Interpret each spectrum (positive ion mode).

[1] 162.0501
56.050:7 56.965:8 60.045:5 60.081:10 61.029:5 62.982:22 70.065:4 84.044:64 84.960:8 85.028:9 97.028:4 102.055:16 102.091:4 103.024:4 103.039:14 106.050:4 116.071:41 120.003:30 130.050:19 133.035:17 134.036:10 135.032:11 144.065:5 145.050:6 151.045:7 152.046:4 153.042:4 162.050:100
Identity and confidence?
Neutral losses: C3H6 to 120.003. Low-mass fragments fit 106.050 C3H8NO3+, 84.044 C4H6NO+, 61.029 C2H5O2+, 60.045 C2H6NO+. Commonly read as 84.044 (glutamate or glutamine fragment), though other structures fit. No formula scored well. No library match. Elutes at 22 s.

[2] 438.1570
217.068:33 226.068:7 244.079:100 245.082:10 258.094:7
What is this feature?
Ranked ion formulas (unconfirmed): C21H28NO7S+ (score 0.24, explains 97%). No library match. Elutes at 23 s.

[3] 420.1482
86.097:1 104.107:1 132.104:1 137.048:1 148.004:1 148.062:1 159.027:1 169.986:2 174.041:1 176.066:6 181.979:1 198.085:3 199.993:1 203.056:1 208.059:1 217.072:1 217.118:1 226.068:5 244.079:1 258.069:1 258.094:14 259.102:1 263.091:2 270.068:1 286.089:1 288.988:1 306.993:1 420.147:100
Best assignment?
Ion C15H27NNaO11+, likely [M+Na]+ of C15H27NO11; structure open. A better scan would help confirm this. Elutes at 24 s.
Possible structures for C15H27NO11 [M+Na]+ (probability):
- COC1OC(CO)C(O)C(OC2OC(CO)C(O)C(O)C2O)C1NC(C)=O, p=0.11
- beta-Galp-(1->4)-GlcpNAc-OMe, COC1OC(CO)C(OC2OC(CO)C(O)C(O)C2O)C(O)C1NC(C)=O, p=0.03
- other, p=0.86
Peaks:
- 420.147 C15H27NNaO11+ precursor
- 286.089 C10H17NNaO7+
- 259.102 C8H19O9+
- 258.094 C9H17NNaO6+
- 244.079 C8H15NNaO6+
- 226.068 C8H13NNaO5+
- 217.118 C12H18NaO2+
- 217.072 C9H13O6+
- 208.059 C8H11NNaO4+
- 203.056 C8H11O6+
- 159.027 C4H8NaO5+
- 104.107 C5H14NO+
- 86.097 C5H12N+

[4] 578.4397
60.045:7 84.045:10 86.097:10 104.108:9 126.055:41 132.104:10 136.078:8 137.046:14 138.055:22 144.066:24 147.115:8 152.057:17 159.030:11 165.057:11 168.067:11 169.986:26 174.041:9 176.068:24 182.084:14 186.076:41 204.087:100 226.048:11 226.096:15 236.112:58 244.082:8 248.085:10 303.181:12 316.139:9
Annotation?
Low-mass fragments fit 144.066 C6H10NO3+, 104.108 C5H14NO+, 86.097 C5H12N+, 84.045 C4H6NO+, 60.045 C2H6NO+. No formula scored well. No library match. Elutes at 26 s.

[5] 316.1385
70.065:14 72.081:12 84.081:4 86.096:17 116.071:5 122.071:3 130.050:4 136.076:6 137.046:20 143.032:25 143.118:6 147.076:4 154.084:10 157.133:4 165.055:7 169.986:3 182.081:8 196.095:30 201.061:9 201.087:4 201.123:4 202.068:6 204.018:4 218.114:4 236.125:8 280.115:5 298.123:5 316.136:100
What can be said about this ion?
Tentatively CC(C)CC(NC(C=O)C(O)C(O)C(O)CO)C(=O)O or a related isomer (C12H23NO7, [M+Na]+). Elutes at 27 s.
Possible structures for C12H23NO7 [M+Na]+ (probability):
- CC(C)CC(NC(C=O)C(O)C(O)C(O)CO)C(=O)O, p=0.32
- CCC(C)C(NC(C=O)C(O)C(O)C(O)CO)C(=O)O (in silico), p=0.06
- other, p=0.62
Peaks:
- 316.136 C12H23NNaO7+ precursor
- 236.125 C11H19NNaO3+ (loss of CH4O4)
- 202.068 C6H13NNaO5+
- 196.095 C8H15NNaO3+
- 182.081 C9H12NO3+
- 165.055 C9H9O3+
- 154.084 C6H13NNaO2+
- 143.032 C4H8NaO4+
- 136.076 C8H10NO+
- 130.050 C5H8NO3+
- 116.071 C5H10NO2+
- 86.096 C5H12N+
- 84.081 C5H10N+
- 72.081 C4H10N+
- 70.065 C4H8N+

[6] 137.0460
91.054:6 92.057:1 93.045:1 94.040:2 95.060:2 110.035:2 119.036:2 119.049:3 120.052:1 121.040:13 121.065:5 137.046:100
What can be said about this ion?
Ion C5H5N4O+, likely [M+H]+ of C5H4N4O; structure open. Elutes at 28 s.

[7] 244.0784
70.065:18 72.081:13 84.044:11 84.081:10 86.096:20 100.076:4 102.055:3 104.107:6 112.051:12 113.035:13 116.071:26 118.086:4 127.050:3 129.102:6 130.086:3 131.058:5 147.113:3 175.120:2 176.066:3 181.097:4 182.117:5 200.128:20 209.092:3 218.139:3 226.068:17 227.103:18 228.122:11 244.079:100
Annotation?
Ion C8H15NNaO6+, likely [M+Na]+ of C8H15NO6; structure open. A better scan would help confirm this. Elutes at 29 s.
Possible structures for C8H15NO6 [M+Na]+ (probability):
- N-acetylglucosamine, CC(=O)NC1C(O)OC(CO)C(O)C1O, p=0.20
- CN(C=O)C1C(O)OC(CO)C(O)C1O, p=0.11
- N-Acetyl-D-Mannosamine, CC(=O)NC(C=O)C(O)C(O)C(O)CO, p=0.07
- other, p=0.62
Peaks:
- 244.079 C8H15NNaO6+ precursor
- 226.068 C8H13NNaO5+ (loss of H2O)
- 130.086 C6H12NO2+
- 118.086 C5H12NO2+
- 116.071 C5H10NO2+
- 104.107 C5H14NO+
- 102.055 C4H8NO2+
- 100.076 C5H10NO+
- 86.096 C5H12N+
- 84.081 C5H10N+
- 84.044 C4H6NO+
- 72.081 C4H10N+
- 70.065 C4H8N+

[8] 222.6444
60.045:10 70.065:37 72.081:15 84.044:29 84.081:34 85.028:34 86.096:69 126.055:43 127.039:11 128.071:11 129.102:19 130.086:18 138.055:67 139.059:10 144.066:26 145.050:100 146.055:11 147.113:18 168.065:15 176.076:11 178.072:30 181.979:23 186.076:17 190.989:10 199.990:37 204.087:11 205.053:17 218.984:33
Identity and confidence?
No formula scored well. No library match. Elutes at 29 s.

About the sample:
Organism or sample type: Mus musculus
Acquired on: Q-Exactive
Preparation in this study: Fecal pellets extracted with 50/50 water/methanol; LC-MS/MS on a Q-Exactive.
Medium: high-fat diet
Time: collection 7
Treatment: intermittent hypoxia (IHH)
Extract: 50/50 water/methanol
Genotype: LDLR knockout
Dose: 4 weeks
Cage: 9
Material: feces
Setting: In chamber
Latitude and longitude as deposited: 32.84 N, 117.26 W
Dataset: Mouse Fecal Metabolites
